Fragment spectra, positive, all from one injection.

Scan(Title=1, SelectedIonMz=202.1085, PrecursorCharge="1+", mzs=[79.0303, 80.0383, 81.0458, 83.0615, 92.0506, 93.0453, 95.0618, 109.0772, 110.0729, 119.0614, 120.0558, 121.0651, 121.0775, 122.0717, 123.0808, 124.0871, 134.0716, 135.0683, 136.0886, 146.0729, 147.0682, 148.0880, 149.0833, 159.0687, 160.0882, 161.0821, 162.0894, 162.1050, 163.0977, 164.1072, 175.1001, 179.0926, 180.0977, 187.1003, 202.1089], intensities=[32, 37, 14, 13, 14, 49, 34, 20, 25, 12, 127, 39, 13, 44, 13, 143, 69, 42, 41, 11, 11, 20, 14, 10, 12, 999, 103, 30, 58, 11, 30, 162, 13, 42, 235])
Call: The ion is C10H12N5+. A better scan would help confirm this. Retention time: 6.9 min.
Peaks: m/z 93.0453 C5H5N2+; m/z 120.0558 C6H6N3+ (loss of C4H6N2); m/z 122.0717 C6H8N3+ (loss of C4H4N2); m/z 124.0871 C6H10N3+ (loss of C4H2N2); m/z 134.0716 C7H8N3+ (loss of C3H4N2); m/z 161.0821 C8H9N4+ (loss of C2H3N); m/z 162.0894 C8H10N4+•; m/z 163.0977 C8H11N4+ (loss of C2HN); m/z 202.1089 C10H12N5+ precursor

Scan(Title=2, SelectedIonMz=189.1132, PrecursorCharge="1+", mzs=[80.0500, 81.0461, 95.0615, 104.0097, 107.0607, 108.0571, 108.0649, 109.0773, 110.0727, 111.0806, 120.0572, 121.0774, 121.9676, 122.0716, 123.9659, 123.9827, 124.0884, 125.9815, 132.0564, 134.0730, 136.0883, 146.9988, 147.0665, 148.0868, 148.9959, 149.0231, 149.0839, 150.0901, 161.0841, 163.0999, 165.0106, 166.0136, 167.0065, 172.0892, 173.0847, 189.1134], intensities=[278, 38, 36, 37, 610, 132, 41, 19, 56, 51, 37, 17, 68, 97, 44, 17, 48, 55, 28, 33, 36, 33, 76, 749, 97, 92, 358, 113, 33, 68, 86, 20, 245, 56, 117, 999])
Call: Tentative composition C10H13N4+. Retention time: 7.2 min.
Peaks: m/z 80.0500 C5H6N+; m/z 107.0607 C6H7N2+ (loss of C4H6N2); m/z 122.0716 C6H8N3+ (loss of C4H5N); m/z 147.0665 C7H7N4+ (loss of C3H6); m/z 148.0868 C8H10N3+ (loss of C2H3N); m/z 189.1134 C10H13N4+ precursor

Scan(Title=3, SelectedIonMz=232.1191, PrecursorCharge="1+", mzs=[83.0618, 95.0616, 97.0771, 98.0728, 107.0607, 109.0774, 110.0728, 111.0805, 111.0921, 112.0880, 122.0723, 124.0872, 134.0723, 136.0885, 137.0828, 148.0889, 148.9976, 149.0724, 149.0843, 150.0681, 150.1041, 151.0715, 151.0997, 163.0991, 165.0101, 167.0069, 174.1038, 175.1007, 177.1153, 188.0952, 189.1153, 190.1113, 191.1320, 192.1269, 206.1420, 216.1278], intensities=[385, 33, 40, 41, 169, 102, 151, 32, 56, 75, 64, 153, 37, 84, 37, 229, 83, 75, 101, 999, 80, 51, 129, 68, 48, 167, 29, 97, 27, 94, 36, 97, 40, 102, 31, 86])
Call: Tentative composition C11H14N5O+. Another ion of the same compound would help confirm this. Retention time: 7.0 min.

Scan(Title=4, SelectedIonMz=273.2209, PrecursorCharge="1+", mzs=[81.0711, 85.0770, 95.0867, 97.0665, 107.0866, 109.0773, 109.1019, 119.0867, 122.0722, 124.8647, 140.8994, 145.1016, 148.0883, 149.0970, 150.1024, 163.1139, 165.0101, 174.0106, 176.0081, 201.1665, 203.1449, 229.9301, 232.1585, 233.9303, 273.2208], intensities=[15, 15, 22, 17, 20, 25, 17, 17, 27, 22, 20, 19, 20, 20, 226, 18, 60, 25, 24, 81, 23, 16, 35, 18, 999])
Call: Tentative composition C19H29O+. A better scan would help confirm this. Retention time: 7.0 min.

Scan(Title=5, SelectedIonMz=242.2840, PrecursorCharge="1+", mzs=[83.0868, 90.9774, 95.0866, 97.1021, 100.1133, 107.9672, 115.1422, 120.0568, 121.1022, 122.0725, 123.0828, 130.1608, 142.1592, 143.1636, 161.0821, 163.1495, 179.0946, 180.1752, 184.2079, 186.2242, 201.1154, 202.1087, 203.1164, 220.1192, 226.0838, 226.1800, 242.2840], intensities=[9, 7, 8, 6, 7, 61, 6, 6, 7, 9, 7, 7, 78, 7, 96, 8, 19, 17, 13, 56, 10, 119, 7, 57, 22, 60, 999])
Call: Tentative composition C16H36N+. Retention time: 7.2 min.

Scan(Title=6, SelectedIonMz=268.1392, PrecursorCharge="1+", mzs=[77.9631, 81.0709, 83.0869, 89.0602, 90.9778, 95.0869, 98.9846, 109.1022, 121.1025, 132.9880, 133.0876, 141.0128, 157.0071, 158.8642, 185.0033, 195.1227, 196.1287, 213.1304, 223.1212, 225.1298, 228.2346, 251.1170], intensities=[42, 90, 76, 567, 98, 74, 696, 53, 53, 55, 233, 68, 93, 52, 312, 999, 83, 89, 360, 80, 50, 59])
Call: Tentative composition C10H22NO7+. The call may need more than this one scan. Retention time: 7.1 min.

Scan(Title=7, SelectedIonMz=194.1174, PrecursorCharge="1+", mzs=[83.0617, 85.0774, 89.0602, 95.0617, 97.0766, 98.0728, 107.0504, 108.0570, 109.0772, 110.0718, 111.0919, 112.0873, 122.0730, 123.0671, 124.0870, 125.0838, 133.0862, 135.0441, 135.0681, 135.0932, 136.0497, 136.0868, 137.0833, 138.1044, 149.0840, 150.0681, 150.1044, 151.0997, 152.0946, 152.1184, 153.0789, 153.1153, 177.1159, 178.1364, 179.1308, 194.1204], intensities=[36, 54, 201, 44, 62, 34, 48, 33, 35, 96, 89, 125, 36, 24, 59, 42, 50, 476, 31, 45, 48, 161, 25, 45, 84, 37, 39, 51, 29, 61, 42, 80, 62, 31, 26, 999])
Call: Neutral losses: C3H9N to 135.0441. Low-mass fragments fit 152.1184 C8H14N3+, 136.0868 C7H10N3+, 124.0870 C6H10N3+, 89.0602 C4H9O2+. Retention time: 7.1 min.

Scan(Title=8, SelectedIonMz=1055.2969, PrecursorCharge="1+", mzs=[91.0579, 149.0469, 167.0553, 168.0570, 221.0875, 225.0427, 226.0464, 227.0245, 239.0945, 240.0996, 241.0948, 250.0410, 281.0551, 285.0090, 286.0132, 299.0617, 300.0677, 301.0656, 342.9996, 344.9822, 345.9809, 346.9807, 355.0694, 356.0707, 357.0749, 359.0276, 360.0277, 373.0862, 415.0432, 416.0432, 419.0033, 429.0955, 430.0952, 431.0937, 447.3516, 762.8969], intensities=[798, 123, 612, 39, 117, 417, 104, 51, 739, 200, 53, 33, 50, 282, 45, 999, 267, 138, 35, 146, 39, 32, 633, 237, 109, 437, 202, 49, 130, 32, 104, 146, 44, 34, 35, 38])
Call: Reads as siloxane background ion. Retention time: 7.1 min.

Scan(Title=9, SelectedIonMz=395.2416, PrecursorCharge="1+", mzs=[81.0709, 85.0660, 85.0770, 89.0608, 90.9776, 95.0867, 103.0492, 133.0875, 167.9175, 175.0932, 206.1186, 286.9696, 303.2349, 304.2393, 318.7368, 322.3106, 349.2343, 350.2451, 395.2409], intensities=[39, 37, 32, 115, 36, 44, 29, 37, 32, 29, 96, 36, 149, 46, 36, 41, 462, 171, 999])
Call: Tentative composition C20H36NaO6+. A better scan would help confirm this. Retention time: 7.1 min.
Peaks: m/z 81.0709 C6H9+; m/z 89.0608 C4H9O2+; m/z 349.2343 C19H34NaO4+ (loss of CH2O2); m/z 395.2409 C20H36NaO6+ precursor

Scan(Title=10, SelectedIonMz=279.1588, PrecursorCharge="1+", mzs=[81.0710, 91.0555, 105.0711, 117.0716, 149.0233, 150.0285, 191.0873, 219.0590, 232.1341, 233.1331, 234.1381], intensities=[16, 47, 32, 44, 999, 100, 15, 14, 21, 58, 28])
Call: C16H23O4+; most likely C16H22O4 as [M+H]+. No structure assigned. Class: Benzene and substituted derivatives. A better scan would help confirm this. Retention time: 7.2 min.
Possible structures for C16H22O4 [M+H]+ (probability): 30% Dibutyl phthalate, CCCCOC(=O)c1ccccc1C(=O)OCCCC; 5% Diisobutyl phthalate, CC(C)COC(=O)c1ccccc1C(=O)OCC(C)C; 5% Octyl hydrogen phthalate, CCCCCCCCOC(=O)c1ccccc1C(=O)O; 60% none of these
Peaks: m/z 149.0233 C8H5O3+

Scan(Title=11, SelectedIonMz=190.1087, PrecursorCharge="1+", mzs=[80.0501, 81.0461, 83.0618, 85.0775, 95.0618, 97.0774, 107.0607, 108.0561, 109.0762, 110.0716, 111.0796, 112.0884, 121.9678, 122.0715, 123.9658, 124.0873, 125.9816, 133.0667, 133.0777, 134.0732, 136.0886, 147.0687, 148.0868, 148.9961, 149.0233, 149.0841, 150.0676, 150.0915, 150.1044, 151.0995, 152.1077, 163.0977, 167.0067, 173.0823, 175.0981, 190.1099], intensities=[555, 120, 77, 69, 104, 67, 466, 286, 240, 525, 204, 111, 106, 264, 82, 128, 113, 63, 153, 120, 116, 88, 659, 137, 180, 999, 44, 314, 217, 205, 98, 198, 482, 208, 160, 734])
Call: The ion is C9H12N5+. Retention time: 7.0 min.
Peaks: m/z 80.0501 C5H6N+; m/z 107.0607 C6H7N2+ (loss of C3H5N3); m/z 108.0561 C5H6N3+ (loss of C4H6N2); m/z 109.0762 C6H9N2+ (loss of C3H3N3); m/z 110.0716 C5H8N3+ (loss of C4H4N2); m/z 122.0715 C6H8N3+ (loss of C3H4N2); m/z 124.0873 C6H10N3+ (loss of C3H2N2); m/z 148.0868 C8H10N3+ (loss of CH2N2); m/z 163.0977 C8H11N4+ (loss of HCN); m/z 173.0823 C9H9N4+ (loss of NH3); m/z 190.1099 C9H12N5+ precursor

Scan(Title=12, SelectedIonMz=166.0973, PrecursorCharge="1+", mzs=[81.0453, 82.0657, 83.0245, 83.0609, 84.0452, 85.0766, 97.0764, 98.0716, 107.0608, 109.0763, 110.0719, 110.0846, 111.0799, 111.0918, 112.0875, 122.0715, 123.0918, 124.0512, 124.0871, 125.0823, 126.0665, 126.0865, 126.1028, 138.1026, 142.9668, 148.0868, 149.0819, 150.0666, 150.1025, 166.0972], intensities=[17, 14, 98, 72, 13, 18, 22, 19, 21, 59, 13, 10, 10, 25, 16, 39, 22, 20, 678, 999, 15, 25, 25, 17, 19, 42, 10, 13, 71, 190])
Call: C8H12N3O+; most likely C8H11N3O as [M+H]+. No structure assigned. Retention time: 7.1 min.

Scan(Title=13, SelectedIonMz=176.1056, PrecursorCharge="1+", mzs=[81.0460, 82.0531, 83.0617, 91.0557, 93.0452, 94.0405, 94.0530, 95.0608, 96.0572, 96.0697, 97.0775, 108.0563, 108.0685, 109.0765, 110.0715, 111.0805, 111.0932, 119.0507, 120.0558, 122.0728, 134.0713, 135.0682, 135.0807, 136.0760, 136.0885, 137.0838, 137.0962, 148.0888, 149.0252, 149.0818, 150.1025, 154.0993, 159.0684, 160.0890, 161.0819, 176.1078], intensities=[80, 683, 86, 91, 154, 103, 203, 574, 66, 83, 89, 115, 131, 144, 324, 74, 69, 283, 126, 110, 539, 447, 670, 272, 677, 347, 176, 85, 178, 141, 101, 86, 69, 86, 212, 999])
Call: Low-mass fragments fit 137.0962 C9H13O+, 136.0760 C8H10NO+, 134.0713 C7H8N3+, 111.0805 C7H11O+, 110.0715 C5H8N3+, 109.0765 C6H9N2+. Retention time: 7.0 min.

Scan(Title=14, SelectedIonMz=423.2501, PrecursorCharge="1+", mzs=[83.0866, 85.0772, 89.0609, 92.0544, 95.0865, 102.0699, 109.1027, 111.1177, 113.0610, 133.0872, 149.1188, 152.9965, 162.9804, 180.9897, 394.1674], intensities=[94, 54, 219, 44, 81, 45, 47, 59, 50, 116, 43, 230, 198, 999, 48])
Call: Tentatively dibutyl 2-dibutoxyphosphorylbutanedioate, CCCCOC(=O)CC(C(=O)OCCCC)P(=O)(OCCCC)OCCCC (C20H39O7P, [M+H]+). A better scan would help confirm this. Retention time: 6.9 min.
Possible structures for C20H39O7P [M+H]+ (probability): 51% dibutyl 2-dibutoxyphosphorylbutanedioate, CCCCOC(=O)CC(C(=O)OCCCC)P(=O)(OCCCC)OCCCC; 49% none of these
Peaks: m/z 83.0866 C6H11+; m/z 95.0865 C7H11+; m/z 111.1177 C8H15+; m/z 180.9897 C4H6O6P+

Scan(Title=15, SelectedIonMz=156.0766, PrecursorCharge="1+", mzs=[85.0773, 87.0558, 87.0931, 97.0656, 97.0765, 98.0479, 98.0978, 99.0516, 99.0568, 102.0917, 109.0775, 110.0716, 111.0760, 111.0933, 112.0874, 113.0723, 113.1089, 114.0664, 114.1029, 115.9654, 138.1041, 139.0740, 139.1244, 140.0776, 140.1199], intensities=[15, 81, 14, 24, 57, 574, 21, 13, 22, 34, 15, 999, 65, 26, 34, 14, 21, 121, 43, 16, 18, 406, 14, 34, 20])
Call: [M+H]+ of C6H9N3O2, probably histidine, NC(Cc1c[nH]cn1)C(=O)O. Retention time: 6.9 min.
Possible structures for C6H9N3O2 [M+H]+ (probability): 75% histidine, NC(Cc1c[nH]cn1)C(=O)O; 25% none of these
Peaks: m/z 87.0558 C3H7N2O+ (loss of C3H3NO); m/z 97.0765 C5H9N2+ (loss of CHNO2); m/z 110.0716 C5H8N3+ histidine immonium; m/z 114.0664 C4H8N3O+ (loss of C2H2O); m/z 139.0740 C6H9N3O+•

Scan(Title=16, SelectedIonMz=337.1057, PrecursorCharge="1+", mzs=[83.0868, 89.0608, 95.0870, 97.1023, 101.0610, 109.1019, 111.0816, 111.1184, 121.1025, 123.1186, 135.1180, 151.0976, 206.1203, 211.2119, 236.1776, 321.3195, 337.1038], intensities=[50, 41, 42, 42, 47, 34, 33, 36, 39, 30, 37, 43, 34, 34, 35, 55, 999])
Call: Tentative composition C18H18NaO5+. A better scan would help confirm this. Retention time: 7.1 min.

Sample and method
Listed for the study as a whole: Homo sapiens, environmental samples
Acquired on: Orbitrap (Q-Exactive)
Preparation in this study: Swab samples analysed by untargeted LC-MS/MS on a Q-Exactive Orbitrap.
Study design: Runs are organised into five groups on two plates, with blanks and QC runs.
Material: swab
Accession: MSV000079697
